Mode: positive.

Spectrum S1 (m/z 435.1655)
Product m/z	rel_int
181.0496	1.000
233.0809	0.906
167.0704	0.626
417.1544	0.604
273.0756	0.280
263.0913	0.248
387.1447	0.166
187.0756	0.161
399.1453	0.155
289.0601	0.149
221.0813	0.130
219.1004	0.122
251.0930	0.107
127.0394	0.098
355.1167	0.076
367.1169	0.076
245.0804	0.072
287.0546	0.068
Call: [M+H]+ of C22H26O9; a weak lead is Ciwujiatone, COc1cc(C(=O)C2COC(c3cc(OC)c(O)c(OC)c3)C2CO)cc(OC)c1O or something close to it. Confidence 0.52. Observed at 311 s.
Candidates for C22H26O9 [M+H]+, with the chance of each: Ciwujiatone, COc1cc(C(=O)C2COC(c3cc(OC)c(O)c(OC)c3)C2CO)cc(OC)c1O, p=26%; COc1cc(C2OCC3C2COC3(O)c2cc(OC)c(O)c(OC)c2)cc(OC)c1O (in silico), p=3%; other, p=71%
Peak formulas, by exact mass: m/z 127.0394 C6H7O3+; m/z 167.0704 C9H11O3+; m/z 181.0496 C9H9O4+; m/z 187.0756 C12H11O2+; m/z 221.0813 C12H13O4+; m/z 233.0809 C13H13O4+; m/z 251.0930 C13H15O5+; m/z 387.1447 C21H23O7+ loss of CH4O2; m/z 399.1453 C22H23O7+ loss of 2 H2O

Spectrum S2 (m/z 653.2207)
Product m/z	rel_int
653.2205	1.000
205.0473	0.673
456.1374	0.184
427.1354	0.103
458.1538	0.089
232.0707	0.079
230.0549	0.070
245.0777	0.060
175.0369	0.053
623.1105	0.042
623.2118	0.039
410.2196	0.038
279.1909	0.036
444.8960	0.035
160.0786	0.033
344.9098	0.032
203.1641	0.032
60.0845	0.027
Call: C32H38NaO13+; most likely C32H38O13 as [M+Na]+. No structure assigned. This scan alone may not settle the call. Confidence 0.73. Observed at 327 s.
Peak formulas, by exact mass: m/z 175.0369 C8H8NaO3+; m/z 203.1641 C11H23O3+; m/z 205.0473 C9H10NaO4+; m/z 230.0549 C11H11NaO4+•; m/z 232.0707 C11H13NaO4+•; m/z 623.2118 C31H36NaO12+ loss of CH2O; m/z 653.2205 precursor

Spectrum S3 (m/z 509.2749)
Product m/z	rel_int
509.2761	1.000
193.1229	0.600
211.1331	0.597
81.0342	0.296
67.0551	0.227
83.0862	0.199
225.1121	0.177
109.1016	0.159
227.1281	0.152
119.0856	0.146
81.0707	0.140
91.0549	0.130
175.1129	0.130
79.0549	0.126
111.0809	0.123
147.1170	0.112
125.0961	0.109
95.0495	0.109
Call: Ion formula probably C27H41O9+. Confidence 0.79. Observed at 328 s.
Peak formulas, by exact mass: m/z 67.0551 C5H7+; m/z 79.0549 C6H7+; m/z 81.0342 C5H5O+; m/z 81.0707 C6H9+; m/z 83.0862 C6H11+; m/z 91.0549 C7H7+; m/z 95.0495 C6H7O+; m/z 109.1016 C8H13+; m/z 111.0809 C7H11O+; m/z 119.0856 C9H11+; m/z 125.0961 C8H13O+; m/z 147.1170 C11H15+; m/z 175.1129 C12H15O+; m/z 193.1229 C12H17O2+; m/z 211.1331 C12H19O3+; m/z 225.1121 C12H17O4+; m/z 227.1281 C12H19O4+; m/z 509.2761 precursor

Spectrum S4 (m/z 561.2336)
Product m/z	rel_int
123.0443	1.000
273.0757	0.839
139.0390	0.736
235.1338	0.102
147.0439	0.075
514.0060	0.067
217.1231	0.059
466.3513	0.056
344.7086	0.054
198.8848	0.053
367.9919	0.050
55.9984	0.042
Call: Ion formula probably C29H37O11+. Confidence 0.73. Observed at 326 s.
Peak formulas, by exact mass: m/z 123.0443 C7H7O2+; m/z 139.0390 C7H7O3+; m/z 147.0439 C9H7O2+; m/z 217.1231 C14H17O2+; m/z 235.1338 C14H19O3+

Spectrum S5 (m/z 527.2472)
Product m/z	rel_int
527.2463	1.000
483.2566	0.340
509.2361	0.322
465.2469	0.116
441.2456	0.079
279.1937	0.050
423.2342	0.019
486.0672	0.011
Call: C24H40NaO11+; most likely C24H40O11 as [M+Na]+. No structure assigned. Confidence 0.73. Observed at 327 s.
Peak formulas, by exact mass: m/z 279.1937 C15H28NaO3+; m/z 465.2469 C23H38NaO8+ loss of CH2O3; m/z 509.2361 C24H38NaO10+ loss of H2O; m/z 527.2463 precursor

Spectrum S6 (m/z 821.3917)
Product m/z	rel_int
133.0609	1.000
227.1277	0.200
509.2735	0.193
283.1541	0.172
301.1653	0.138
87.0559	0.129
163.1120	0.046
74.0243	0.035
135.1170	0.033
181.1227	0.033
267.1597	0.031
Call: Ion formula probably C40H62NaO16+. This ion alone may not settle the call. Observed at 327 s.

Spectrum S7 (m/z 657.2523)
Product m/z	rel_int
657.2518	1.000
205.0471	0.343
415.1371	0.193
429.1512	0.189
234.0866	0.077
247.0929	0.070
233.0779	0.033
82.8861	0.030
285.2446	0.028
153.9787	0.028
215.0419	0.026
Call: C32H42NaO13+; most likely C32H42O13 as [M+Na]+. No structure assigned. Confidence 0.87. Observed at 313 s.
Candidates for C32H42O13 [M+Na]+, with the chance of each: COc1cc(C(O)C(CO)Oc2c(OC)cc(C(O)C(CO)Oc3c(OC)cc(CCCO)cc3OC)cc2OC)ccc1O (in silico), p=13%; other, p=87%
Peak formulas, by exact mass: m/z 205.0471 C9H10NaO4+; m/z 234.0866 C11H15NaO4+•; m/z 415.1371 C20H24NaO8+; m/z 657.2518 precursor

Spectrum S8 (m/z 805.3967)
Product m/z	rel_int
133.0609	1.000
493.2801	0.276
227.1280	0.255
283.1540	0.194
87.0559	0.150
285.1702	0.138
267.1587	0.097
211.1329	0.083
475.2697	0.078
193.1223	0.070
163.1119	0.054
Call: Small ions: 163.1119 C11H15O+, 87.0559 C3H7N2O+. Observed at 315 s.

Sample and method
Source: Cercis canadensis
Acquired on: Orbitrap Fusion
Run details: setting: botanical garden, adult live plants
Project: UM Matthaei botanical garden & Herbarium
